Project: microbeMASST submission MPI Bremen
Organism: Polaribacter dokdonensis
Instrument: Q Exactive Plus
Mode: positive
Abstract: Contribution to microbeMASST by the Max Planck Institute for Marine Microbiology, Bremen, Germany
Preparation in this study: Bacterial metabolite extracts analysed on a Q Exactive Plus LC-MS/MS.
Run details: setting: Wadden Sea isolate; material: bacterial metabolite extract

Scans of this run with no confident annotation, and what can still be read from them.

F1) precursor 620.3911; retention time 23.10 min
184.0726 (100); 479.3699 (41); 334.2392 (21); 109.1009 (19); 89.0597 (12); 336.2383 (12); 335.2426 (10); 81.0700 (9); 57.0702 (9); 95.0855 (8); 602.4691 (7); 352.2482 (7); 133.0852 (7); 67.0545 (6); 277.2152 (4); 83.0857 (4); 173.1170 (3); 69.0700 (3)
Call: Peaks explained: 336.2383 C16H34NO6+, 184.0726 C5H15NO4P+, 109.1009 C8H13+, 81.0700 C6H9+. Best ion formula, uncertain: C31H59NO9P+.

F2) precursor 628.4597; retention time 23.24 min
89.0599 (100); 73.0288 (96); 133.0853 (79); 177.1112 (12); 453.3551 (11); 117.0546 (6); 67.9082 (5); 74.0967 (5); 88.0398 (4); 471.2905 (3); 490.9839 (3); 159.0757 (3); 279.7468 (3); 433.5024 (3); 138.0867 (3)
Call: Assigned ions: 89.0599 C4H9O2+, 73.0288 C3H5O2+. Best ion formula, uncertain: C31H66NO11+.

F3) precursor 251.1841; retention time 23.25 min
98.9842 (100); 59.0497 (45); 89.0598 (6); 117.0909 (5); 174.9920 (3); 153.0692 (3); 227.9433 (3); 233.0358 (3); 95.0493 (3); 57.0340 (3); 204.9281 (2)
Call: Main product ions: 117.0909 C6H13O2+, 89.0598 C4H9O2+, 59.0497 C3H7O+. Composition C12H27O5+; not identified further. Much of the strong signal is not assigned to this ion.

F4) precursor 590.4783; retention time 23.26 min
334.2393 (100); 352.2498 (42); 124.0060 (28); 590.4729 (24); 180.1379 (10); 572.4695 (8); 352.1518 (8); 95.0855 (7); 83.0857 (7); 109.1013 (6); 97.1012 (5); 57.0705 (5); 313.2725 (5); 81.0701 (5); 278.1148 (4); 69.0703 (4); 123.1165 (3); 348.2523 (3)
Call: Main product ions: 572.4695 C33H66NO4S+, 352.2498 C17H38NO4S+, 180.1379 C11H18NO+, 124.0060 C2H6NO3S+, 95.0855 C7H11+, 83.0857 C6H11+. Composition C33H68NO5S+; not identified further.

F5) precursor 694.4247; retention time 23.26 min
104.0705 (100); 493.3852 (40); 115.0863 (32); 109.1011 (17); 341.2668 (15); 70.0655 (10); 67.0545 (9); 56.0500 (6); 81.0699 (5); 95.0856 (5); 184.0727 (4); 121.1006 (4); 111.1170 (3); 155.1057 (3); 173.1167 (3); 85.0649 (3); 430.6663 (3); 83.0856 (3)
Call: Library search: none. No formula scored well. Small ions: 115.0863 C5H11N2O+, 109.1011 C8H13+, 104.0705 C4H10NO2+, 70.0655 C4H8N+, 67.0545 C5H7+.

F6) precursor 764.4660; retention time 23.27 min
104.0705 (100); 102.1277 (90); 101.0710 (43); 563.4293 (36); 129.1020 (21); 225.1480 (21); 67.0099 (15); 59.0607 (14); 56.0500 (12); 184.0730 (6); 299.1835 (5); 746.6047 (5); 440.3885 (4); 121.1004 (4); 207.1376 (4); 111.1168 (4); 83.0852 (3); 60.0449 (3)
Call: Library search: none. No formula scored well. Small ions: 129.1020 C6H13N2O+, 104.0705 C4H10NO2+, 102.1277 C6H16N+, 101.0710 C4H9N2O+, 59.0607 C2H7N2+.

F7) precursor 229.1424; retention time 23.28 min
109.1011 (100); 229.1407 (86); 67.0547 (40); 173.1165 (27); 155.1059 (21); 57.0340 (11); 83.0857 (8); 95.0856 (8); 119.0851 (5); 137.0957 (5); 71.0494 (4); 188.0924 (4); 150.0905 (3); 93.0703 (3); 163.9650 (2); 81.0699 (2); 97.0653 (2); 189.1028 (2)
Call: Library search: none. Tentative formulas, best first: C12H21O4+ (83% of fragment height). The first would be C12H20O4 as [M+H]+. Under C12H21O4+: peaks explained: 173.1165 C9H17O3+, 109.1011 C8H13+, 67.0547 C5H7+.

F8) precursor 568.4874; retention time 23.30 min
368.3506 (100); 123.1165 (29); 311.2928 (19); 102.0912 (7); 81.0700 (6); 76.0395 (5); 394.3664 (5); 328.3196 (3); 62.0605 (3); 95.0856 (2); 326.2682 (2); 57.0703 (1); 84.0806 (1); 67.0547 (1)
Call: Peaks explained: 368.3506 C23H46NO2+, 123.1165 C9H15+, 102.0912 C5H12NO+, 81.0700 C6H9+. Ion C34H66NO5+, likely [M+H]+ of C34H65NO5; structure open. Likely class: Carboxylic acids and derivatives.
Structure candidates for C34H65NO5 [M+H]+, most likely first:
- 11% CC(C)CCCCCCCCCCCC(=O)OC(CCCCCCCCCCCC(C)C)CC(=O)NCC(=O)O
- 89% other

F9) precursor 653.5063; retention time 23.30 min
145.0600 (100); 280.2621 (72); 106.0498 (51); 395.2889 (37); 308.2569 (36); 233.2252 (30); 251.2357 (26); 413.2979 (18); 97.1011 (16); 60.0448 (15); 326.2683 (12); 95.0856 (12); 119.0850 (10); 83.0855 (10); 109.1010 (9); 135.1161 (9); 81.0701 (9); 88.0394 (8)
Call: Fragments: 395.2889 C22H39N2O4+, 280.2621 C18H34NO+, 145.0600 C5H9N2O3+, 106.0498 C3H8NO3+. Tentatively CCCCCC=CCCCCCCCC(=O)OC(CCCCCCCC)CCCCCCCC(=O)NCC(=O)NC(CO)C(=O)O or a related isomer (C37H68N2O7, [M+H]+). Likely class: Carboxylic acids and derivatives.
Structure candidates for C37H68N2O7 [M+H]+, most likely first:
- 30% CC(C)CCCCCCCC=CCCC(=O)OC(CCCCCCCCCCCC(C)C)CC(=O)NCC(=O)NC(CO)C(=O)O
- 8% CCCCCC=CCCCCCCCC(=O)OC(CCCCCCCC)CCCCCCCC(=O)NCC(=O)NC(CO)C(=O)O
- 62% other

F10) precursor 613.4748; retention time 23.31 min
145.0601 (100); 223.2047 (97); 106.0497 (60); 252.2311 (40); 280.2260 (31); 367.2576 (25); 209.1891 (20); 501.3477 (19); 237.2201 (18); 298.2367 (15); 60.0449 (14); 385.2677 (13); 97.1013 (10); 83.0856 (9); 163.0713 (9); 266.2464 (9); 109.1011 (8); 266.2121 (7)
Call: Ion C34H65N2O7+, likely [M+H]+ of C34H64N2O7; structure open.
Structure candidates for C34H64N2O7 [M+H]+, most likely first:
- 7% CCCCCCCCCCCCCC(=O)OC(CCCCCCC)CCCCCCC(=O)NCC(=O)NC(CO)C(=O)O
- 3% CCCCCCCCCCCCC(=O)OC(CCCCCCCC)CCCCCCC(=O)NCC(=O)NC(CO)C(=O)O
- 3% CC(C)CCCCCCCCCCC(=O)OC(CCCCCCCCCC(C)C)CC(=O)NCC(=O)NC(CO)C(=O)O (in silico)
- 87% other

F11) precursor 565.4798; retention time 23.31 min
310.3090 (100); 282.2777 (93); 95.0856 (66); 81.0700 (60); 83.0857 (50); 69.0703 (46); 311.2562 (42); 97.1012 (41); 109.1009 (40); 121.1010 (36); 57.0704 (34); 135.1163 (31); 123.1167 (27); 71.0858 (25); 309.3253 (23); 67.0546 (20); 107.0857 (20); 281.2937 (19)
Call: Main product ions: 95.0856 C7H11+, 83.0857 C6H11+, 81.0700 C6H9+. Composition C35H65O5+; not identified further. Likely class: Glycerolipids.

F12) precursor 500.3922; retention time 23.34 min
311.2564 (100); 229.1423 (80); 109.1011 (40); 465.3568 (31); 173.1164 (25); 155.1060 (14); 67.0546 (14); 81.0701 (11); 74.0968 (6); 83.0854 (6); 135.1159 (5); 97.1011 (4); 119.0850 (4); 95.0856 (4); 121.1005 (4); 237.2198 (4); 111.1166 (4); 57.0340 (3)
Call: Assigned ions: 465.3568 C28H49O5+, 229.1423 C12H21O4+, 173.1164 C9H17O3+, 109.1011 C8H13+. Composition C28H54NO6+; not identified further.

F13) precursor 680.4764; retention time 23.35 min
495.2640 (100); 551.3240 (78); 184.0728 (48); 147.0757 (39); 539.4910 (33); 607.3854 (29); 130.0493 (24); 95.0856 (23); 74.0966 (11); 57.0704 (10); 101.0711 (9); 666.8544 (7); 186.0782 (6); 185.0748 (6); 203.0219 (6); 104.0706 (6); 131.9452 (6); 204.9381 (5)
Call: Best ion formula, uncertain: C42H67NO4P+. Another ion of the same compound would help confirm this.

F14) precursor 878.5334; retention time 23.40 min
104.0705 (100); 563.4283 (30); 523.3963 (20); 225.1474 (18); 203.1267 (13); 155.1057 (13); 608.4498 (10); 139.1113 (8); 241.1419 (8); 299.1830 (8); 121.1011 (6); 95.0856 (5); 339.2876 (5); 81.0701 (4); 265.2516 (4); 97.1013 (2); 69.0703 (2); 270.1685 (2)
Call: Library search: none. No formula scored well. Small ions: 139.1113 C9H15O+, 121.1011 C9H13+, 104.0705 C4H10NO2+, 95.0856 C7H11+.

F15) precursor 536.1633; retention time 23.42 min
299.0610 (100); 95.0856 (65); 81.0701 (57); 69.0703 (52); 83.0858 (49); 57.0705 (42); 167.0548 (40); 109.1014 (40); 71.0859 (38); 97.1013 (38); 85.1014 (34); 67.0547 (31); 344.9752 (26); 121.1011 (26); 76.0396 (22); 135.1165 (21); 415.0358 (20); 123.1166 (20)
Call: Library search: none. No formula scored well. Small ions: 109.1014 C8H13+, 95.0856 C7H11+, 83.0858 C6H11+, 81.0701 C6H9+, 69.0703 C5H9+.

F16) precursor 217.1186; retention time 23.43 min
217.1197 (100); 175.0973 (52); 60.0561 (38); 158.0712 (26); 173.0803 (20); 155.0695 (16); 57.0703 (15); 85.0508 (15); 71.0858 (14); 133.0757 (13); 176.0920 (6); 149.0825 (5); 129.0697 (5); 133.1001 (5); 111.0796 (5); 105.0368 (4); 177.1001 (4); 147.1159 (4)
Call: Best ion formula, uncertain: C12H18NaO2+. Another ion of the same compound would help confirm this.

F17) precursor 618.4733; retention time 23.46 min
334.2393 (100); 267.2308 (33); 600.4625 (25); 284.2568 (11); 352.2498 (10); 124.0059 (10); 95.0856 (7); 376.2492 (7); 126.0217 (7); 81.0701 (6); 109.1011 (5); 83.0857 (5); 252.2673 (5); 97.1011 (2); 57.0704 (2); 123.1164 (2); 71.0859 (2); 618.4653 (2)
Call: Ion C34H68NO6S+, likely [M+H]+ of C34H67NO6S; structure open. Likely class: Fatty Acyls.
Structure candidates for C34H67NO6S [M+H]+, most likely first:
- 10% CC(C)CCCCCCCCCCCC(=O)CC(=O)NC(CS(=O)(=O)O)C(O)CCCCCCCCCCCC(C)C (in silico)
- 90% other

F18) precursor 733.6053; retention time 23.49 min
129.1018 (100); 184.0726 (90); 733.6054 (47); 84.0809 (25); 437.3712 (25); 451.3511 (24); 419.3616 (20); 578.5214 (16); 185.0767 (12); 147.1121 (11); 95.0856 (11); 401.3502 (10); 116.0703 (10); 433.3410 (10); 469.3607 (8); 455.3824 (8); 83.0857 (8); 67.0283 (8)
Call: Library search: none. No formula scored well. Small ions: 147.1121 C6H15N2O2+, 129.1018 C6H13N2O+, 116.0703 C5H10NO2+, 95.0856 C7H11+, 84.0809 C5H10N+.

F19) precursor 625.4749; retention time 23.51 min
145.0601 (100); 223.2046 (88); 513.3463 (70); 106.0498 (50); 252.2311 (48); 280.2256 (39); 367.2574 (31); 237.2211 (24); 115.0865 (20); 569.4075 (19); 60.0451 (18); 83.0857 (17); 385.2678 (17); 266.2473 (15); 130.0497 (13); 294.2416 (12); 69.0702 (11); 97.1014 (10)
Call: Main product ions: 223.2046 C15H27O+, 145.0601 C5H9N2O3+. Ion C35H65N2O7+, likely [M+H]+ of C35H64N2O7; structure open. Likely class: Carboxylic acids and derivatives.
Structure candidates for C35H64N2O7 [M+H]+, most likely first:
- 6% CC(C)CCCCCCCC=CCCC(=O)OC(CCCCCCCCCC(C)C)CC(=O)NCC(=O)NC(CO)C(=O)O (in silico)
- 5% CCCCCC=CCCCCCCCC(=O)OC(CCCCCCC)CCCCCCC(=O)NCC(=O)NC(CO)C(=O)O
- 89% other

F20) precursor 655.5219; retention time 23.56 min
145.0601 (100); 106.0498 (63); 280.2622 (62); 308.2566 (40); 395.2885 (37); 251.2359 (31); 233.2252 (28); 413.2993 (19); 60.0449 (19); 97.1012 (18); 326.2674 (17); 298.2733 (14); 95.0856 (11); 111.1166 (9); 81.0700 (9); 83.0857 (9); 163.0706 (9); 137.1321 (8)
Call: Fragment formulas: 395.2885 C22H39N2O4+, 280.2622 C18H34NO+, 145.0601 C5H9N2O3+, 106.0498 C3H8NO3+. Ion C37H71N2O7+, likely [M+H]+ of C37H70N2O7; structure open.
Structure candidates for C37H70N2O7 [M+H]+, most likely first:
- 30% CC(C)CCCCCCCCCCCC(=O)OC(CCCCCCCCCCCC(C)C)CC(=O)NCC(=O)NC(CO)C(=O)O
- 3% NAGlySer 15:0/17:0, CCCCCCCCCCCCCCC(=O)OC(CCCCCCCC)CCCCCCCC(=O)NCC(=O)NC(CO)C(=O)O
- 67% other

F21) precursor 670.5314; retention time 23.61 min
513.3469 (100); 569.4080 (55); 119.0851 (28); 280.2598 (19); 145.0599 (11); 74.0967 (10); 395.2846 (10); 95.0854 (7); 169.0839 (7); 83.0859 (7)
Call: Composition C37H72N3O7+; not identified further. This scan alone may not settle the call.

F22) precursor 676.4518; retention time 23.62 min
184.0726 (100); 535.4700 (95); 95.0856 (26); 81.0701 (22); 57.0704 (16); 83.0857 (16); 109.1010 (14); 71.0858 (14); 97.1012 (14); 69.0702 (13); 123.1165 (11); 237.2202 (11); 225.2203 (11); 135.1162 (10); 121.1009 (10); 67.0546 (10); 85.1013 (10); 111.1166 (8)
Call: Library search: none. Tentative formulas, best first: C35H67NO9P+ (100% of fragment height). Under C35H67NO9P+: fragment formulas: 535.4700 C34H63O4+, 184.0726 C5H15NO4P+.

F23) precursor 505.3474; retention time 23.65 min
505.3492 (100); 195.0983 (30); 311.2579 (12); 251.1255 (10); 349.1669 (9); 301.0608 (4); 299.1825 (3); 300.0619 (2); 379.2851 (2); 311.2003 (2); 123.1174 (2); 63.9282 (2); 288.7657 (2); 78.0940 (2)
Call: Ion C28H50NaO6+, likely [M+Na]+ of C28H50O6; structure open.

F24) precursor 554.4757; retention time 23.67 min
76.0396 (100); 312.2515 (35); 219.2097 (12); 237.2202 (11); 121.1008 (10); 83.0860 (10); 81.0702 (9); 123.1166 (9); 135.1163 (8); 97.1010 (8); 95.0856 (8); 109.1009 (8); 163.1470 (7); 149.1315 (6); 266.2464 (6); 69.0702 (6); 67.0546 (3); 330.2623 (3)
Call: Fragment formulas: 219.2097 C16H27+, 76.0396 C2H6NO2+. Tentatively CC(C)CCCCCCCCCCCC(=O)OC(CCCCCCCCCCC(C)C)CC(=O)NCC(=O)O or a related isomer (C33H63NO5, [M+H]+).
Structure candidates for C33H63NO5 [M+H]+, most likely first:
- 15% Topostin B-553, CCCCCCCCCCCCCC(CC(=O)NCC(=O)O)OC(=O)CCCCCCCCCCCC(C)C
- 12% CC(C)CCCCCCCCCCCC(=O)OC(CCCCCCCCCCC(C)C)CC(=O)NCC(=O)O
- 73% other

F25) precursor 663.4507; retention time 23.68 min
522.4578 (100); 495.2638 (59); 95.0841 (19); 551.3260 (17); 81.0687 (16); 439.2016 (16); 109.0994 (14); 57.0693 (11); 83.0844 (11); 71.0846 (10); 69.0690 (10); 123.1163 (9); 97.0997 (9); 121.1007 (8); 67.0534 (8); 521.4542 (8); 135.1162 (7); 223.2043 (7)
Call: Composition C42H64O4P+; not identified further. This scan alone may not settle the call.
